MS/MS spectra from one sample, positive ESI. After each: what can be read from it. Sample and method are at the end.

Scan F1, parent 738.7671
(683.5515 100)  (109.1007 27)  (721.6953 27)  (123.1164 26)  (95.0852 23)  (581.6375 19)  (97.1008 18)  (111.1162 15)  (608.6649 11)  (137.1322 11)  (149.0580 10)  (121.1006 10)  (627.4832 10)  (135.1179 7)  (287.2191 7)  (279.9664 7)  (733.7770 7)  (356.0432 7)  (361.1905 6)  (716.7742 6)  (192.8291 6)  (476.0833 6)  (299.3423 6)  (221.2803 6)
Small ions: 137.1322 C10H17+, 123.1164 C9H15+, 121.1006 C9H13+, 111.1162 C8H15+, 109.1007 C8H13+, 97.1008 C7H13+, 95.0852 C7H11+. Observed at 69.5 min.

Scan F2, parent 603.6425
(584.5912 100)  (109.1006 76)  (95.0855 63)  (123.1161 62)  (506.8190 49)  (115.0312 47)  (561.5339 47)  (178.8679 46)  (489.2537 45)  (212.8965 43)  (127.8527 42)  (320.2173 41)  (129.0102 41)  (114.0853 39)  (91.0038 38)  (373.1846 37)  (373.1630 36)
Ion formula probably C42H83O+. Observed at 69.7 min.

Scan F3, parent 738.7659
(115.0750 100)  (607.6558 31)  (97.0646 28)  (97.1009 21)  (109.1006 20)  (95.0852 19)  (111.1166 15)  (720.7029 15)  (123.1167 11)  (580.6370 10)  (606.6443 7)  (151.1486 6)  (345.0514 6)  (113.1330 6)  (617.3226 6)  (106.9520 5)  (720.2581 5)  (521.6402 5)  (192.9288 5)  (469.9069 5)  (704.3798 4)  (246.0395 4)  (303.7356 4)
Small ions: 151.1486 C11H19+, 123.1167 C9H15+, 113.1330 C8H17+, 111.1166 C8H15+, 109.1006 C8H13+, 97.1009 C7H13+, 95.0852 C7H11+. Observed at 69.5 min.

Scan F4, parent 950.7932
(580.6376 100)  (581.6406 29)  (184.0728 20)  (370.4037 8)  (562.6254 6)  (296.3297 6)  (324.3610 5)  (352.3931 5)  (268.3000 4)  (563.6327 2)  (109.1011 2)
Ion formula probably C57H108NO9+. This scan alone may not settle the call. Observed at 69.7 min.
Assigned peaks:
  m/z 580.6376 C39H82NO+
  m/z 562.6254 C39H80N+
  m/z 370.4037 C24H52NO+
  m/z 352.3931 C24H50N+
  m/z 324.3610 C22H46N+
  m/z 296.3297 C20H42N+
  m/z 268.3000 C18H38N+
  m/z 184.0728 C9H12O4+•

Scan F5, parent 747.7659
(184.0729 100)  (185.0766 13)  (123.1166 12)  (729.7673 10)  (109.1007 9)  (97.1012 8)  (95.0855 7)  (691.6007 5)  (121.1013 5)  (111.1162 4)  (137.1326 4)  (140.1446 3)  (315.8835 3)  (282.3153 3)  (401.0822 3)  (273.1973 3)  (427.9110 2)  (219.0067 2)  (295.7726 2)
Small ions: 123.1166 C9H15+, 109.1007 C8H13+, 97.1012 C7H13+, 95.0855 C7H11+. Observed at 69.7 min.

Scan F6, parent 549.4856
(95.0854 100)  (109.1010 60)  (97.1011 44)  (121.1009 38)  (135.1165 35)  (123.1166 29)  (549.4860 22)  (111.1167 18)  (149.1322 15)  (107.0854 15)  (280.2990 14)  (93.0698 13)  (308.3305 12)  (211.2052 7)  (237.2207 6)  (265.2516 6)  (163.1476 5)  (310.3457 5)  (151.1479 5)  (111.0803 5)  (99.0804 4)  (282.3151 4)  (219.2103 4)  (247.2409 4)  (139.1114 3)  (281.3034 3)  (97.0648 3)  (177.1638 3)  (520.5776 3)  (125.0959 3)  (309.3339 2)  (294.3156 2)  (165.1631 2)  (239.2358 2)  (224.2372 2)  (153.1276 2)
Likely formula C35H66O5 ([M+H-H2O]+, ion C35H65O4+). Observed at 69.8 min.
Assigned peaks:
  m/z 549.4860 C35H65O4+ (precursor)
  m/z 265.2516 C18H33O+
  m/z 237.2207 C16H29O+
  m/z 211.2052 C14H27O+
  m/z 163.1476 C12H19+
  m/z 151.1479 C11H19+
  m/z 149.1322 C11H17+
  m/z 135.1165 C10H15+
  m/z 123.1166 C9H15+
  m/z 121.1009 C9H13+
  m/z 111.1167 C8H15+
  m/z 111.0803 C7H11O+
  m/z 109.1010 C8H13+
  m/z 107.0854 C8H11+
  m/z 99.0804 C6H11O+
  m/z 97.1011 C7H13+
  m/z 95.0854 C7H11+
  m/z 93.0698 C7H9+

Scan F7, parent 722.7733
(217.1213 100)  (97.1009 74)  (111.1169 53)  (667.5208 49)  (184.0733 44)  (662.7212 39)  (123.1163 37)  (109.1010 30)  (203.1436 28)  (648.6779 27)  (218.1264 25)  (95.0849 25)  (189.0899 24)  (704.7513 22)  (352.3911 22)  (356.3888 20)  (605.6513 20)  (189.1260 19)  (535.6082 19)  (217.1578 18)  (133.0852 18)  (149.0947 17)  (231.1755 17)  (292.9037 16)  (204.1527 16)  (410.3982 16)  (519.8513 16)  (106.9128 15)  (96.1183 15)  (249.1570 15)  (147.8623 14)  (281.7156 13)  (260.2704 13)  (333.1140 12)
Ranked ion formulas (unconfirmed): C48H100NO2+ (score 0.52, explains 66%). If right, neutral C48H96O2, [M+NH4]+. If C48H100NO2+: main product ions: 356.3888 C23H50NO+, 352.3911 C24H50N+, 123.1163 C9H15+, 111.1169 C8H15+, 109.1010 C8H13+, 97.1009 C7H13+, 95.0849 C7H11+. Observed at 69.8 min.

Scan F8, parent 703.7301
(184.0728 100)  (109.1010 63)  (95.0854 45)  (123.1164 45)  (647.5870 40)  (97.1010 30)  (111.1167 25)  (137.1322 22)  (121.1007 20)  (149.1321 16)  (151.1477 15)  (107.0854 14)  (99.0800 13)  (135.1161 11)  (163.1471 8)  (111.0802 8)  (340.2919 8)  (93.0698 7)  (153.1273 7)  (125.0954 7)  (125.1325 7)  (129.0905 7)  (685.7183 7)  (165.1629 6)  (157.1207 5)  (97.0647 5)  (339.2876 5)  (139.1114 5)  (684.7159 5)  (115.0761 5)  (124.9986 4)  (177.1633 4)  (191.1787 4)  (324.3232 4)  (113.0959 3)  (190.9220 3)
Small ions: 165.1629 C12H21+, 151.1477 C11H19+, 149.1321 C11H17+, 137.1322 C10H17+, 135.1161 C10H15+, 125.1325 C9H17+, 123.1164 C9H15+, 121.1007 C9H13+, 111.1167 C8H15+, 109.1010 C8H13+, 107.0854 C8H11+, 97.1010 C7H13+, 95.0854 C7H11+, 93.0698 C7H9+. Observed at 69.8 min.

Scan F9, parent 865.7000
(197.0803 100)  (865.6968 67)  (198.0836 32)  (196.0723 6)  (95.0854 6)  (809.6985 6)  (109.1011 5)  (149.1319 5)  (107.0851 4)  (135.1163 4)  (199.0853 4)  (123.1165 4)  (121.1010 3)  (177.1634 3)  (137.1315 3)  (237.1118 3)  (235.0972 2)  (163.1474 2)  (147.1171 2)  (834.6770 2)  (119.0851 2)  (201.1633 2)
Small ions: 149.1319 C11H17+, 109.1011 C8H13+, 95.0854 C7H11+. Observed at 69.6 min.

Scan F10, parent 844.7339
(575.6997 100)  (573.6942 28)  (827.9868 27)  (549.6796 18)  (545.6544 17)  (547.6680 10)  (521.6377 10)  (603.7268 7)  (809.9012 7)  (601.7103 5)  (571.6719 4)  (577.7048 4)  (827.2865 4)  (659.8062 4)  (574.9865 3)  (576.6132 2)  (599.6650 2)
Composition C53H98NO6+; not identified further. This scan alone may not settle the call. Observed at 69.8 min.

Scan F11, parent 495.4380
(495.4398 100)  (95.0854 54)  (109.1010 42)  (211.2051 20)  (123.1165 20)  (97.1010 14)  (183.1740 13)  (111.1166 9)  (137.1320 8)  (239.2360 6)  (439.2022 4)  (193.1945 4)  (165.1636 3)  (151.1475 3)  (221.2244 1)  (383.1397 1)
Ion formula probably C31H59O4+. Observed at 69.8 min.
Assigned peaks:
  m/z 495.4398 C31H59O4+ (precursor)
  m/z 239.2360 C16H31O+
  m/z 211.2051 C14H27O+
  m/z 193.1945 C14H25+
  m/z 183.1740 C12H23O+
  m/z 165.1636 C12H21+
  m/z 151.1475 C11H19+
  m/z 137.1320 C10H17+
  m/z 123.1165 C9H15+
  m/z 111.1166 C8H15+
  m/z 109.1010 C8H13+
  m/z 97.1010 C7H13+
  m/z 95.0854 C7H11+

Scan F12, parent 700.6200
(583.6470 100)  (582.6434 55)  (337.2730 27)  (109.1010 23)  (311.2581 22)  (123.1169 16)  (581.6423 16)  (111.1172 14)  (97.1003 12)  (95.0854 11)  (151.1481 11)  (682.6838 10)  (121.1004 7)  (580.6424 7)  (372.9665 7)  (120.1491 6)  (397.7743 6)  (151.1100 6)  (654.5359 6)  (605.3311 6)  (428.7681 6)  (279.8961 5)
Small ions: 151.1481 C11H19+, 123.1169 C9H15+, 121.1004 C9H13+, 111.1172 C8H15+, 109.1010 C8H13+, 97.1003 C7H13+, 95.0854 C7H11+. Observed at 69.7 min.

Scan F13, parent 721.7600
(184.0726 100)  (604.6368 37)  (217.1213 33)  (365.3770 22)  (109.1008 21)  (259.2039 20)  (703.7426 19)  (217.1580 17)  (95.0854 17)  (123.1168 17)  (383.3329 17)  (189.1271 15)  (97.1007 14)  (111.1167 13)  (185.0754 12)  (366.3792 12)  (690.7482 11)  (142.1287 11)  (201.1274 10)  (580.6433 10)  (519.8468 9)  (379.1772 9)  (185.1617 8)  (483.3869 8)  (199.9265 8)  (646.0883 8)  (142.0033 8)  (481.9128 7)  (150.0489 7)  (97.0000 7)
Small ions: 123.1168 C9H15+, 111.1167 C8H15+, 109.1008 C8H13+, 97.1007 C7H13+, 95.0854 C7H11+. Observed at 69.9 min.

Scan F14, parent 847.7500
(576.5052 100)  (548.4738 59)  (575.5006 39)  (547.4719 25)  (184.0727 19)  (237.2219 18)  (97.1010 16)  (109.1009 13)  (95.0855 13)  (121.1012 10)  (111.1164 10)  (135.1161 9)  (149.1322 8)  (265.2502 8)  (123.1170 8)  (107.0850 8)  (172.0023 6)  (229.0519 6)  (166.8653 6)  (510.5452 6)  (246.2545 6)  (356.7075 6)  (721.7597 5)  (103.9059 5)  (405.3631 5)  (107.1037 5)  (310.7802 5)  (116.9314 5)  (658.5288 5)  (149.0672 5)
Ion formula probably C53H100NO6+. What was isolated is the M+1 isotope of that ion. Observed at 69.9 min.

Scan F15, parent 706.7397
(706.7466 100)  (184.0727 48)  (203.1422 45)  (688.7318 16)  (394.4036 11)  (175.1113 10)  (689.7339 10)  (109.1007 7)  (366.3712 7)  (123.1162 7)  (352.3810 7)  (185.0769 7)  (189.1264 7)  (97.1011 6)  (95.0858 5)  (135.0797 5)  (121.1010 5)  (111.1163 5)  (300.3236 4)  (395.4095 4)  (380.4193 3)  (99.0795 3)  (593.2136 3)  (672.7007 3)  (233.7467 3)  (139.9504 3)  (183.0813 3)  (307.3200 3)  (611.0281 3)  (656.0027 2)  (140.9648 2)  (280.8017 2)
Mass differences fit H2O to 688.7318. Small ions: 123.1162 C9H15+, 121.1010 C9H13+, 111.1163 C8H15+, 109.1007 C8H13+, 97.1011 C7H13+, 95.0858 C7H11+. Observed at 69.6 min.

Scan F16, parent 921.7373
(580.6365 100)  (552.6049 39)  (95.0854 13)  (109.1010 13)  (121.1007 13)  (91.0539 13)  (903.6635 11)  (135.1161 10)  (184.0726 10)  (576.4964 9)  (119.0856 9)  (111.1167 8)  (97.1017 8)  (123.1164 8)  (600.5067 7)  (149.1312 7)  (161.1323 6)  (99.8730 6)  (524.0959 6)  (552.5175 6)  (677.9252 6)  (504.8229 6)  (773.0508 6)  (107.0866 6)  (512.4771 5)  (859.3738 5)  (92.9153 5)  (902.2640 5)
Small ions: 161.1323 C12H17+, 135.1161 C10H15+, 123.1164 C9H15+, 121.1007 C9H13+, 119.0856 C9H11+, 111.1167 C8H15+, 109.1010 C8H13+, 97.1017 C7H13+, 95.0854 C7H11+, 91.0539 C7H7+. Observed at 69.6 min.

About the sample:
Sample origin: Homo sapiens
Mass spectrometer: LTQ Orbitrap Velos
Material: primary human airway epithelial cells
Treatment: mock infection
Method: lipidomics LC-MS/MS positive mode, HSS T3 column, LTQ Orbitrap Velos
Time: 0 h
Dataset: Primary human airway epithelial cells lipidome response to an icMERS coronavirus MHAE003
